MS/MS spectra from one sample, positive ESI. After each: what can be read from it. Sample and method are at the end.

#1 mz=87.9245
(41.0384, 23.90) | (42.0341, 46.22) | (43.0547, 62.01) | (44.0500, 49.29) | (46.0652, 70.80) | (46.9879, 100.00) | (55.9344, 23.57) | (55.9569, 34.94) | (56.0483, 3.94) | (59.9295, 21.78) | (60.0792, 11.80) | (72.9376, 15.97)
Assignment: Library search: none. No formula scored well. Mass differences fit CO to 59.9295.

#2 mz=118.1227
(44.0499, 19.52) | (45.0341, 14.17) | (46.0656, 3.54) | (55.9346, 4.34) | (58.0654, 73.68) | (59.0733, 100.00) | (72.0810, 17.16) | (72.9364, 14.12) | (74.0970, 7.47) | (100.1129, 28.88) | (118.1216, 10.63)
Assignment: Likely N,N-Diethylethanolamine, CCN(CC)CCO (C6H15NO, [M+H]+). Likely class: Organonitrogen compounds. Confidence 0.79.
Chance of each structure for C6H15NO [M+H]+: 0.79 N,N-Diethylethanolamine, CCN(CC)CCO; 0.21 something else
Annotated peaks: 118.1216 = C6H16NO+ (precursor); 74.0970 = C4H12N+ loss of C2H4O; 72.0810 = C4H10N+ loss of C2H6O; 58.0654 = C3H8N+ loss of C3H8O; 45.0341 = C2H5O+ loss of C4H11N; 44.0499 = C2H6N+ loss of C4H10O

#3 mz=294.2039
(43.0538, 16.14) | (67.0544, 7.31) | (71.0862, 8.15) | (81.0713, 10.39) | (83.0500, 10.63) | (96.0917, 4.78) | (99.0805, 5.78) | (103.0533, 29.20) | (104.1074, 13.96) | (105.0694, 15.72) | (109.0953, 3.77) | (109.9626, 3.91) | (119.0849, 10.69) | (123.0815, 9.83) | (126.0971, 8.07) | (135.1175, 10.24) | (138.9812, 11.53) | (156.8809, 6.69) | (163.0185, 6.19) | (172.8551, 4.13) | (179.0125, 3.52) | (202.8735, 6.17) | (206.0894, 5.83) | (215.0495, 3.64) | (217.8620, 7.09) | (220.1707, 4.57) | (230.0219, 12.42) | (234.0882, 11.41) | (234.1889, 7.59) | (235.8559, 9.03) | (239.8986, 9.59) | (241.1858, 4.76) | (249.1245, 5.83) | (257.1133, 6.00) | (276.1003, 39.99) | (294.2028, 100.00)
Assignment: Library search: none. No formula scored well. By mass alone: 119.0849 C9H11+, 104.1074 C5H14NO+, 103.0533 C8H7+, 99.0805 C6H11O+, 67.0544 C5H7+, 43.0538 C3H7+.

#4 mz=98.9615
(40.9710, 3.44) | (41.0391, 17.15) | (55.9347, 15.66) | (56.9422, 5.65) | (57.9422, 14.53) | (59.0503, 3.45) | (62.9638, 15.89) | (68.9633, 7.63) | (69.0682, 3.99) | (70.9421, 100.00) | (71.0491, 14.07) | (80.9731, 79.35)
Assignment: Reads as inorganic or metal-containing ion. Confidence 0.80.

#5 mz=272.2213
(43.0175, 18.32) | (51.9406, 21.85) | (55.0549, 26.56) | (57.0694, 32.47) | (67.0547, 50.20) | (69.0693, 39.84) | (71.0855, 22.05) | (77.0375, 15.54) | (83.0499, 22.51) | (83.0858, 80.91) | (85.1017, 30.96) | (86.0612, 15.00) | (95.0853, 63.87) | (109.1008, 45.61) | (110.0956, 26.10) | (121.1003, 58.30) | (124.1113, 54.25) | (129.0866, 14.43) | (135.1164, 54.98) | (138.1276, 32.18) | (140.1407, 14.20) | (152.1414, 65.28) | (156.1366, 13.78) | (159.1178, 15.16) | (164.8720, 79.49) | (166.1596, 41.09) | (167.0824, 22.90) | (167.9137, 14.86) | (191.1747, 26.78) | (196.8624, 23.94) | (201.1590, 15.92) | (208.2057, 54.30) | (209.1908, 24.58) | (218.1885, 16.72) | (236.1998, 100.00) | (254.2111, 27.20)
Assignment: C15H30NO3+; most likely C15H29NO3 as [M+H]+. No structure assigned. Confidence 0.82.
Chance of each structure for C15H29NO3 [M+H]+: 0.20 15-amino-15-oxopentadecanoic acid, NC(=O)CCCCCCCCCCCCCC(=O)O (in silico); 0.80 something else
Annotated peaks: 254.2111 = C15H28NO2+ loss of H2O; 236.1998 = C15H26NO+ loss of 2 H2O; 208.2057 = C14H26N+ loss of CH2O2 + H2O; 166.1596 = C11H20N+ loss of C4H10O3; 138.1276 = C9H16N+ loss of C6H14O3; 135.1164 = C10H15+ loss of C5H15NO3; 124.1113 = C8H14N+ loss of C7H16O3; 121.1003 = C9H13+ loss of C6H17NO3; 110.0956 = C7H12N+ loss of C8H18O3; 109.1008 = C8H13+ loss of C7H17NO3; 95.0853 = C7H11+ loss of C8H19NO3; 85.1017 = C6H13+ loss of C9H17NO3; 83.0858 = C6H11+ loss of C9H19NO3; 83.0499 = C5H7O+ loss of C10H23NO2; 77.0375 = C6H5+ loss of C9H25NO3; 71.0855 = C5H11+; 69.0693 = C5H9+; 67.0547 = C5H7+; 57.0694 = C4H9+; 55.0549 = C4H7+; 43.0175 = C2H3O+

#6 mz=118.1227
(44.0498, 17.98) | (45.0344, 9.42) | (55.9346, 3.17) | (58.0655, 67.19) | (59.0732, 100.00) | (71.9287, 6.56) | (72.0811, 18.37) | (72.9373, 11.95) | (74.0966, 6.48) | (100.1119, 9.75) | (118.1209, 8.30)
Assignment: Likely N,N-Diethylethanolamine, CCN(CC)CCO (C6H15NO, [M+H]+). Likely class: Organonitrogen compounds. Confidence 0.79.
Chance of each structure for C6H15NO [M+H]+: 0.79 N,N-Diethylethanolamine, CCN(CC)CCO; 0.21 something else
Annotated peaks: 100.1119 = C6H14N+ loss of H2O; 74.0966 = C4H12N+ loss of C2H4O; 72.0811 = C4H10N+ loss of C2H6O; 58.0655 = C3H8N+ loss of C3H8O; 44.0498 = C2H6N+ loss of C4H10O

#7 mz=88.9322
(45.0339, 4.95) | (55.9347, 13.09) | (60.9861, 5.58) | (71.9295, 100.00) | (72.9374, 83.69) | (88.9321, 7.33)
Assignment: Reads as inorganic or metal-containing ion. Confidence 0.80.

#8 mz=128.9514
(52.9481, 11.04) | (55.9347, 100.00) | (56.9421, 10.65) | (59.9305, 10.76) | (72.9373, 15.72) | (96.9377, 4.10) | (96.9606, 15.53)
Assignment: Reads as inorganic or metal-containing ion. Confidence 0.80.

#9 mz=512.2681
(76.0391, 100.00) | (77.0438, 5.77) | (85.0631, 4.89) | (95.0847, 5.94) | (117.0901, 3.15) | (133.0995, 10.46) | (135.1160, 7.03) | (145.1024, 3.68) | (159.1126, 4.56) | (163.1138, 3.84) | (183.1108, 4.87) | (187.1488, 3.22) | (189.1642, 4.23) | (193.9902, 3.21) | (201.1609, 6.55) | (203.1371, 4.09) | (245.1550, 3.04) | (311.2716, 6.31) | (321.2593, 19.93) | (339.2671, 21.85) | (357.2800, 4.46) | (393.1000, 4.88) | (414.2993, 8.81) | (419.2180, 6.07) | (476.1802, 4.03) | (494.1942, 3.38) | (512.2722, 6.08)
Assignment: Ion formula probably C26H42NO7S+. Confidence 0.72.
Chance of each structure: 0.26 CC(CCC(=O)NCC(=O)O)C1CCC2C3CC=C4CC(OS(=O)(=O)O)CCC4(C)C3CCC12C as [M+H]+; 0.05 CC(CCC(=O)NCC(=O)O)C1CCC2C3C(O)CC4CC(OS(=O)(=O)O)CCC4(C)C3CCC12C as [M+H-H2O]+; 0.69 something else
Annotated peaks: 512.2722 = C26H42NO7S+ (precursor); 414.2993 = C26H40NO3+ loss of H2O4S; 339.2671 = C24H35O+ loss of C2H7NO6S; 321.2593 = C21H37S+ loss of C5H5NO7; 311.2716 = C23H35+; 189.1642 = C14H21+; 135.1160 = C10H15+; 95.0847 = C7H11+; 76.0391 = C2H6NO2+

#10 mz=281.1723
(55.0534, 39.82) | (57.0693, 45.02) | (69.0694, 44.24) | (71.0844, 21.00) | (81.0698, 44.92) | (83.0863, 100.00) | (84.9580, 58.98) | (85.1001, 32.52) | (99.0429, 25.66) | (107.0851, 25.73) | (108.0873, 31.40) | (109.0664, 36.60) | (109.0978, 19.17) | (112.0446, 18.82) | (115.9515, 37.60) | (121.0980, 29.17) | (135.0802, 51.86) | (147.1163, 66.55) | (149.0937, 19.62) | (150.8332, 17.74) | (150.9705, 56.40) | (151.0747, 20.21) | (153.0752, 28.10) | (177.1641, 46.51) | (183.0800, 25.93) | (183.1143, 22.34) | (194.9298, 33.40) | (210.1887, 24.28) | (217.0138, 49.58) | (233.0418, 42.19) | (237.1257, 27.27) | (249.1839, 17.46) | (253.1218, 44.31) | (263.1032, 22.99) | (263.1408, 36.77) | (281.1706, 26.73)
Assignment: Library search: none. No formula scored well. By mass alone: 147.1163 C11H15+, 81.0698 C6H9+, 69.0694 C5H9+, 57.0693 C4H9+, 55.0534 C4H7+.

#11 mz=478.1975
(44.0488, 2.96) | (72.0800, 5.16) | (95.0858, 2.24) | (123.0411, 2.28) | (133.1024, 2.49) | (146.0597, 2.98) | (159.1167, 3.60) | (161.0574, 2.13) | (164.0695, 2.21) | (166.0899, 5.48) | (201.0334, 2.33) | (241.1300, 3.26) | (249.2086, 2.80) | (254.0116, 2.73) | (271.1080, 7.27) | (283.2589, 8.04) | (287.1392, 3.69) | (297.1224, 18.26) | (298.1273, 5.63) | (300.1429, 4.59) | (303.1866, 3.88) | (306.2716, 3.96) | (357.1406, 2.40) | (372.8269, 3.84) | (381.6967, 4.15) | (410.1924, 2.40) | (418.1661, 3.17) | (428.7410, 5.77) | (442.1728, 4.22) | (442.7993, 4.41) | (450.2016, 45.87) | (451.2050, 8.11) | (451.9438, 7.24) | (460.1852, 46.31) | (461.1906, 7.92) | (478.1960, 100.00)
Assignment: Ion formula probably C26H28N3O6+. Confidence 0.88.
Chance of each structure for C26H27N3O6 [M+H]+: 0.13 CC1(C)C=Cc2c(ccc(C3=CC45NC(=O)C6(CCCN6C4=O)CC5C(C)(C)C3=O)c2[N+](=O)[O-])O1; 0.87 something else
Annotated peaks: 478.1960 = C26H28N3O6+ (precursor); 460.1852 = C26H26N3O5+ loss of H2O; 450.2016 = C25H28N3O5+ loss of CO; 300.1429 = C14H22NO6+ loss of C12H6N2; 297.1224 = C17H17N2O3+ loss of C9H11NO3; 287.1392 = C16H19N2O3+ loss of C10H9NO3; 271.1080 = C15H15N2O3+; 164.0695 = C9H10NO2+; 159.1167 = C12H15+; 146.0597 = C9H8NO+; 95.0858 = C7H11+; 72.0800 = C4H10N+; 44.0488 = C2H6N+

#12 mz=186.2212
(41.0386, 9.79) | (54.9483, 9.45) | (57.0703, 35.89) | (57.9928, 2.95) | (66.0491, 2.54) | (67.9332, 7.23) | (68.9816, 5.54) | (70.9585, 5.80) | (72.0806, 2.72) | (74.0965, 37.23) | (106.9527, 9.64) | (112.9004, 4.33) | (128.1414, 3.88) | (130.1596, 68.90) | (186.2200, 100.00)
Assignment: Ion formula probably C12H28N+. The call may need more than this one scan. Confidence 0.84.
Annotated peaks: 186.2200 = C12H28N+ (precursor); 130.1596 = C8H20N+ loss of C4H8; 74.0965 = C4H12N+ loss of C8H16; 57.0703 = C4H9+ loss of C8H19N; 41.0386 = C3H5+ loss of C9H23N

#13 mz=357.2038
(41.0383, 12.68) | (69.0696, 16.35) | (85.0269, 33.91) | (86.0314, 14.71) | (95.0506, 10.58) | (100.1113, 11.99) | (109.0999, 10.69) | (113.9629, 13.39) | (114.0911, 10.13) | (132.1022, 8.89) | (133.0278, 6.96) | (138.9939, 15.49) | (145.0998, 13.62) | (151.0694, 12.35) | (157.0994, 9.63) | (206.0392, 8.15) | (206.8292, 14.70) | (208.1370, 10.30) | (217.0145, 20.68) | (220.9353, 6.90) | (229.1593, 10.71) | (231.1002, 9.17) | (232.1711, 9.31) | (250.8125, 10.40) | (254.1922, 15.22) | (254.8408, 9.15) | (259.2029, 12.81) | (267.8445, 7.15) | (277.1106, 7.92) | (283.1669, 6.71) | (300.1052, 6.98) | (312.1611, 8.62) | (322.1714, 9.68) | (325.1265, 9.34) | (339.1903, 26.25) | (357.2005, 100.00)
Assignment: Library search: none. No formula scored well. By mass alone: 132.1022 C6H14NO2+, 114.0911 C6H12NO+, 100.1113 C6H14N+, 69.0696 C5H9+, 41.0383 C3H5+.

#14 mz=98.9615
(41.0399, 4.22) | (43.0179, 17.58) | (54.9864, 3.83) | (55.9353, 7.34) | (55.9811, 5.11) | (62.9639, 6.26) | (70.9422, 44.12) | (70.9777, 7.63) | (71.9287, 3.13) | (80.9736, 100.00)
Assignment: Reads as inorganic or metal-containing ion. Confidence 0.80.

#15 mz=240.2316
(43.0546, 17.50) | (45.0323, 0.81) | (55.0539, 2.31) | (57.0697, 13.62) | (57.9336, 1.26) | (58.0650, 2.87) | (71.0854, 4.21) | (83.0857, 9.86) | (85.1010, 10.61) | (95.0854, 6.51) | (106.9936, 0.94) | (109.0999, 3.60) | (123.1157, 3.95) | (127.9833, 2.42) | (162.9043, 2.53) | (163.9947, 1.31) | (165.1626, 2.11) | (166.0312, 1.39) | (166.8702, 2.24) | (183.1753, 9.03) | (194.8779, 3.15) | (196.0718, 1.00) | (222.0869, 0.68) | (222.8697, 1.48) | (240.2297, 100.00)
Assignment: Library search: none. Formula candidates: C15H30NO+ (53% of fragment height). By mass alone: 95.0854 C7H11+, 85.1010 C6H13+, 83.0857 C6H11+, 71.0854 C5H11+, 58.0650 C3H8N+, 57.0697 C4H9+, 55.0539 C4H7+, 43.0546 C3H7+.

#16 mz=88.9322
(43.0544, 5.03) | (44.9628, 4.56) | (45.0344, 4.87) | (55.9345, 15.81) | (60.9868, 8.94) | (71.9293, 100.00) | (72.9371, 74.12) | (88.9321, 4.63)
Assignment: Reads as inorganic or metal-containing ion. Confidence 0.80.

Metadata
Organism: Homo sapiens
MS platform: 6545 Q-TOF LC/MS
Study: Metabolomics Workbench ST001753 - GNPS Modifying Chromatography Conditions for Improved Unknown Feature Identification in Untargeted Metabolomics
